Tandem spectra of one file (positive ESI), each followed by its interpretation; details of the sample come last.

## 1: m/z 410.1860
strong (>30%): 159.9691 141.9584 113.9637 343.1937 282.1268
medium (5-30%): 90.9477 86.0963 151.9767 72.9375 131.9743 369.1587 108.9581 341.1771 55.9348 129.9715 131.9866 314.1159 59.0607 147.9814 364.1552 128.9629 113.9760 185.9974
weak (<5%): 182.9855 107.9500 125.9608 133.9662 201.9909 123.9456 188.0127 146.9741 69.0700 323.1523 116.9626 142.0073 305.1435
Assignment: Likely iron adduct ion: FeC18H39O4Cl+. RT 8.4 min.

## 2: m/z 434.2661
strong (>30%): 155.0104 [C3H8O5P+] 263.2363 [C18H31O+] 95.0854 [C7H11+] 81.0700 [C6H9+] 184.0736 [C5H15NO4P+]
medium (5-30%): 98.9842 [H4O4P+] 67.0546 [C5H7+] 109.1012 [C8H13+] 121.1011 [C9H13+] 245.2263 [C18H29+] 247.1664 86.0965 413.3121 123.1169 [C9H15+] 57.0702 [C4H9+] 264.2684 [C18H34N+] 137.1322 [C10H17+] 93.0703 [C7H9+] 119.0857 [C9H11+] 133.1010 [C10H13+] 151.1477 [C11H19+] 161.1329 [C12H17+] 415.2710 83.0853 [C6H11+] 147.1173 [C11H15+] 79.0545 [C6H7+] 351.4260 69.0702 [C5H9+] 265.1782
weak (<5%): 291.2961 55.0547 [C4H7+] 95.0486 [C6H7O+] 67.9461
Assignment: Tentative composition C21H41NO6P+. RT 8.3 min.

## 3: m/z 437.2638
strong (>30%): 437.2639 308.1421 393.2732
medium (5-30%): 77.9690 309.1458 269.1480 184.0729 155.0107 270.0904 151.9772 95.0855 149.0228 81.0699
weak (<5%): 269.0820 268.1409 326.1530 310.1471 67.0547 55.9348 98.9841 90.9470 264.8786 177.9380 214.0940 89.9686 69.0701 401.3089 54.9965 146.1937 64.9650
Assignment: Losses from the precursor: CO2 to 393.2732. Low-mass fragments fit 95.0855 C7H11+, 81.0699 C6H9+, 69.0701 C5H9+, 67.0547 C5H7+. RT 8.5 min.

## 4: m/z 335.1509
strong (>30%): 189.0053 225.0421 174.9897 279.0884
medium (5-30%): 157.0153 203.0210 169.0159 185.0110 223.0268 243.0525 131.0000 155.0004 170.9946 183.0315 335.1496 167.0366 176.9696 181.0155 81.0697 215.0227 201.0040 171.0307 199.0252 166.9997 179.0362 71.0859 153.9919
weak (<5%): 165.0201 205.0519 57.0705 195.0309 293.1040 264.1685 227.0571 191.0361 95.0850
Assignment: Likely nickel adduct ion: NiC16H27N3O+. RT 8.3 min.

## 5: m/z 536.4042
strong (>30%): 104.1069 [C5H14NO+]
medium (5-30%): 184.0734 [C5H15NO4P+] 536.4069 [C28H59NO6P+ precursor] 86.0964 [C5H12N+] 125.0001 [C2H6O4P+]
weak (<5%): 60.0812 [C3H10N+] 95.0853 299.0605 105.1100 91.9293 256.0878 456.3477 460.0703 83.0851
Assignment: Ion C28H59NO6P+, likely [M+H]+ of C28H58NO6P; structure open. RT 8.3 min.

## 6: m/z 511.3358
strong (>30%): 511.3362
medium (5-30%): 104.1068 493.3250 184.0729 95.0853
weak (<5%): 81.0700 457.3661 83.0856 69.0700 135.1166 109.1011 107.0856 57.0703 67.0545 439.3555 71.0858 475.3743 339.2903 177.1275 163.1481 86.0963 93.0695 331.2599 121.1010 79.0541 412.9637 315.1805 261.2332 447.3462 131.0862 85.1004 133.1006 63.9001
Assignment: Candidate ion formulas, none certain: C27H47N2O7+, score 0.60. Top candidate: [M+H]+ of C27H46N2O7. Assuming C27H47N2O7+: peaks explained: 493.3250 C27H45N2O6+, 339.2903 C21H39O3+, 331.2599 C17H35N2O4+, 315.1805 C16H27O6+, 261.2332 C17H29N2+, 177.1275 C12H17O+, 163.1481 C12H19+, 135.1166 C10H15+, 133.1006 C10H13+, 131.0862 C10H11+, 121.1010 C9H13+, 109.1011 C8H13+, 107.0856 C8H11+, 104.1068 C5H14NO+, 95.0853 C7H11+, 93.0695 C7H9+, 86.0963 C5H12N+, 85.1004 C6H13+, 83.0856 C6H11+, 81.0700 C6H9+, 79.0541 C6H7+, 71.0858 C5H11+, 69.0700 C5H9+, 67.0545 C5H7+, 57.0703 C4H9+. Losses from the precursor: H2O to 493.3250. RT 8.5 min.

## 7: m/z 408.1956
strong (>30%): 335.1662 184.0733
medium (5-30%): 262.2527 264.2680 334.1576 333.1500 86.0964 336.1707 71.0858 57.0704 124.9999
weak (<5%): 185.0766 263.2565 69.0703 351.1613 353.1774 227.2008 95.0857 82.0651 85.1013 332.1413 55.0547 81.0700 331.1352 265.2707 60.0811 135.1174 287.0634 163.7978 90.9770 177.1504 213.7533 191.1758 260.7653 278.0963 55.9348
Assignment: Low-mass fragments fit 86.0964 C5H12N+, 71.0858 C5H11+, 57.0704 C4H9+. RT 8.3 min.

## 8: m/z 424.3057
strong (>30%): 389.3414 149.0232 [C8H5O3+]
medium (5-30%): 69.0702 [C5H9+] 71.0857 [C5H11+] 167.0339 [C8H7O4+] 57.0704 [C4H9+] 111.1168 [C8H15+] 81.0699 [C6H9+] 139.1114 [C9H15O+] 135.1164 [C10H15+]
weak (<5%): 361.3456 371.3311 95.0855 [C7H11+] 90.9767 107.0857 [C8H11+] 119.0853 [C9H11+] 129.1270 [C8H17O+] 67.0545 97.1009 83.0856 263.2341 161.1330 149.1325 109.1010 220.9341 277.2158 93.0697 407.3522 147.1164 147.0973 89.0597 85.1013 150.0261 105.0697 133.1008 173.0277
Assignment: Tentative composition C24H42NO5+. RT 8.4 min.

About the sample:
Sample origin: Homo sapiens
Acquired on: Q Exactive
Method: Kinetex 1.3 um C18
Dose: dilution factor 1
Extract: 80% ethanol
Material: serum (NIST SRM 1950)
Study: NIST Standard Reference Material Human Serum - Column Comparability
